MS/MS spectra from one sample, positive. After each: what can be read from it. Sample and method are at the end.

{"title": 1, "ce": 23, "precursorMz": 736.5850, "MZ": [184.073, 736.584], "RelativeIntensity": [999, 259], "ann": ["C5H15NO4P+", "C40H83NO8P+ precursor"]}
Annotation: A weak lead: PC O-32:0;O, C40H82NO8P, [M+H]+. tR 6.9 min.

{"title": 2, "ce": 23, "precursorMz": 780.5537, "MZ": [184.073, 780.553], "RelativeIntensity": [999, 205], "ann": ["C5H15NO4P+", "C44H79NO8P+ precursor"]}
Annotation: Likely formula C44H78NO8P ([M+H]+, ion C44H79NO8P+). Likely class: Glycerophospholipids. A better scan would help confirm this. tR 6.9 min.

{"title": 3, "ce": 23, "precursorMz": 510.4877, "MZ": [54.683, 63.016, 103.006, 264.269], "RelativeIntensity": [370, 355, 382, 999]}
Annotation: A weak lead: Cer 32:1;O2, C32H63NO3, [M+H]+. tR 6.9 min.

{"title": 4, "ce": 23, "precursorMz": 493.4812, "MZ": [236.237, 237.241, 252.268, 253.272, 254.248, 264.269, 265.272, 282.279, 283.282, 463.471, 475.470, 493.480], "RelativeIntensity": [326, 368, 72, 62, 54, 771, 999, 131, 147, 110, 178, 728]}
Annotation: The ion is C32H62NO2+. The selected precursor is its M+1 isotope peak. tR 6.9 min.

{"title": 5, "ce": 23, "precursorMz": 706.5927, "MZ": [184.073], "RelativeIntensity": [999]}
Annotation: Probably SM 34:0;O2, C39H81N2O6P, as [M+H]+. The selected precursor is its M+1 isotope peak. tR 6.9 min.

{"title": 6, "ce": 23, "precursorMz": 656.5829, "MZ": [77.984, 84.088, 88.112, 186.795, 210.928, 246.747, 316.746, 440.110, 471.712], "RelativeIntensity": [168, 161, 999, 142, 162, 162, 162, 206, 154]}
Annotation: The ion is C39H78NO6+. A better scan would help confirm this. tR 7.0 min.

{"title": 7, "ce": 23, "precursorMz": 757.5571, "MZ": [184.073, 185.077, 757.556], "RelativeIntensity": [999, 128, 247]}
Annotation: Probably PC 34:3, C42H78NO8P, as [M+H]+. The selected precursor is its M+1 isotope peak. tR 7.0 min.

{"title": 8, "ce": 23, "precursorMz": 784.5099, "MZ": [184.073, 185.077, 186.078, 207.998, 577.518, 599.501, 697.477, 784.507], "RelativeIntensity": [811, 131, 51, 999, 212, 131, 90, 310], "ann": ["", "", "", "C3H8NNaO6P+", "C37H69O4+", "C37H68NaO4+", "C37H71NaO8P+", "C40H76NNaO10P+ precursor"]}
Annotation: Ion formula probably C40H76NNaO10P+. Likely class: Glycerophospholipids. tR 7.0 min.

{"title": 9, "ce": 23, "precursorMz": 717.5908, "MZ": [184.073], "RelativeIntensity": [999], "ann": ["C5H15NO4P+"]}
Annotation: Likely formula C40H81N2O6P ([M+H]+, ion C40H82N2O6P+). Likely class: Sphingolipids. A better scan would help confirm this. tR 7.0 min.

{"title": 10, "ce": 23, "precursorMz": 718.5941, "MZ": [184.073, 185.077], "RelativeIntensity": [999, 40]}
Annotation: Lipid SM 35:1;O2 (C40H81N2O6P, [M+H]+); chains and positions are not fixed. The selected precursor is its M+1 isotope peak. The spectrum may be mixed. tR 7.0 min.

{"title": 11, "ce": 23, "precursorMz": 794.5698, "MZ": [184.073, 794.569], "RelativeIntensity": [999, 181], "ann": ["C5H15NO4P+", "C45H81NO8P+ precursor"]}
Annotation: Ion formula probably C45H81NO8P+. Likely class: Glycerophospholipids. tR 7.0 min.

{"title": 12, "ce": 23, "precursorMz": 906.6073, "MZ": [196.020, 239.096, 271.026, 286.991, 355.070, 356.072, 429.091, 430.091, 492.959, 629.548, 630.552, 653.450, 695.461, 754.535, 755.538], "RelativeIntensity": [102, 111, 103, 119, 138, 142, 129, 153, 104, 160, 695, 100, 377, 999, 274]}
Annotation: The ion is C47H89NO13P+. Another ion of the same compound would help confirm this. tR 7.0 min.

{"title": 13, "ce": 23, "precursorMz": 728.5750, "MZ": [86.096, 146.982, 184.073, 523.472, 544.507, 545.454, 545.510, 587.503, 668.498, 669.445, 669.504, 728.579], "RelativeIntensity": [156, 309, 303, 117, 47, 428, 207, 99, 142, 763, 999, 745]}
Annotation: Ion formula probably C39H81N2NaO6P+. The selected precursor is its M+1 isotope peak. The spectrum may be mixed. tR 7.0 min.

{"title": 14, "ce": 23, "precursorMz": 240.2685, "MZ": [83.086, 97.101, 240.268], "RelativeIntensity": [8, 7, 999], "ann": ["C6H11+", "C7H13+", "C16H34N+ precursor"]}
Annotation: The ion is C16H34N+. tR 7.0 min.

{"title": 15, "ce": 23, "precursorMz": 728.5206, "MZ": [86.096, 146.982, 184.073, 523.472, 544.506, 545.454, 545.510, 587.503, 668.498, 669.445, 669.504, 728.519], "RelativeIntensity": [145, 255, 310, 111, 81, 407, 197, 118, 211, 680, 999, 916], "ann": ["C5H12N+", "C2H5NaO4P+", "", "C33H63O4+", "C34H67NNaO2+", "C33H62NaO4+", "", "", "C36H72NNaO6P+", "C35H67NaO8P+", "", "C38H76NNaO8P+ precursor"]}
Annotation: Ion formula probably C38H76NNaO8P+. Likely class: Glycerophospholipids. A better scan would help confirm this. tR 7.0 min.

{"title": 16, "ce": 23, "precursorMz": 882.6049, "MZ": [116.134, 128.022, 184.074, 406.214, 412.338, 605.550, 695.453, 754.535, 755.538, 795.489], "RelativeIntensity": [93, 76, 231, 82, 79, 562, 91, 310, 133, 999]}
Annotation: Ion formula probably C45H89NO13P+. tR 7.0 min.

{"title": 17, "ce": 23, "precursorMz": 889.5791, "MZ": [283.019, 341.305, 629.549, 889.569], "RelativeIntensity": [114, 279, 999, 99], "ann": ["", "C21H41O3+", "C41H73O4+", ""]}
Annotation: A weak lead: PI 38:3, C47H85O13P, [M+H]+. tR 7.0 min.

{"title": 18, "ce": 23, "precursorMz": 1466.9085, "MZ": [184.073, 186.076, 204.087, 264.268, 274.092, 292.103, 366.139, 612.607, 630.618, 732.553, 733.556, 734.560, 792.671, 954.723, 1157.802, 1448.900], "RelativeIntensity": [210, 239, 999, 146, 133, 107, 174, 117, 501, 51, 104, 76, 138, 75, 102, 45], "ann": ["C9H12O4+•", "C8H12NO4+", "C8H14NO5+", "C18H34N+", "C11H16NO7+", "C11H18NO8+", "C14H24NO10+", "", "", "", "", "", "", "C54H100NO12+", "C62H113N2O17+", "C73H130N3O25+"]}
Annotation: Likely formula C73H131N3O26 ([M+H]+, ion C73H132N3O26+). Likely class: Sphingolipids. tR 7.1 min.
Candidates for C73H131N3O26 [M+H]+, with the chance of each: GM2 d18:1/24:1, CCCCCCCCC=CCCCCCCCCCCCCCC(=O)NC(COC1OC(CO)C(OC2OC(CO)C(OC3OC(CO)C(O)C(O)C3NC(C)=O)C(OC3(C(=O)O)CC(O)C(NC(C)=O)C(C(O)C(O)CO)O3)C2O)C(O)C1O)C(O)C=CCCCCCCCCCCCCC 30%; something else 70%

{"title": 19, "ce": 23, "precursorMz": 629.5503, "MZ": [71.085, 81.070, 93.070, 95.085, 97.101, 107.085, 109.101, 121.101, 123.117, 205.195, 267.268, 271.242, 341.305, 395.315, 629.549], "RelativeIntensity": [27, 28, 27, 42, 22, 21, 23, 23, 21, 46, 27, 35, 482, 28, 999], "ann": ["C5H11+", "C6H9+", "C7H9+", "C7H11+", "C7H13+", "C8H11+", "C8H13+", "C9H13+", "C9H15+", "C15H25+", "C18H35O+", "C20H31+", "C21H41O3+", "C24H43O4+", "C41H73O4+ precursor"]}
Annotation: Ion formula probably C41H73O4+. tR 7.1 min.

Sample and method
Sample origin: Homo sapiens
Acquired on: Thermo Orbitrap Exploris 240
Time: 48 hours post infection
Strain: HFF-hTERT fibroblasts
Material: cultured fibroblast cells
Treatment: HCMV infection (TB40/E-GFP)
Sample: sample source: Primary human fibroblast cells (HFF); chromatography: Reversed phase; Phenomenex Kinetex C18 (100 x 2.1mm,2.6um)
Title: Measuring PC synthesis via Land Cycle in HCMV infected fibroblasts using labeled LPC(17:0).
